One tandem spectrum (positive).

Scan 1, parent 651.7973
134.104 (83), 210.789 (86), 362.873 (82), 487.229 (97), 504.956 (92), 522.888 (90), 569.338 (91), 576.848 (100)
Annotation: Reads as inorganic or metal-containing ion. Confidence 0.65. Retention 2.1 min. Collision energy 40.

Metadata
Acquired on: Thermo Q Exactive Orbitrap
Study design: Synthetic standards of thyroid hormones T3 and T4 were analysed by targeted MS2 (PRM) to obtain reference spectra for compound identification in biological matrices. No biological treatment was applied.
Run details: material: 3,5,3'-L-triiodothyronine (T3); run type: standard; dose: 2nM; standard: 2nM 3,5,3’-L-triiodothyronine; chromatography: Reversed phase; Merck Supelco Ascentis Express C18 (150 x 2.1mm,2.7um)
Title: Spectral information for 3,5,3’-L-triiodothyronine (T3) and 3,5,3’5’-L-tetraiodothyronine (T4) from synthetic standards
Repository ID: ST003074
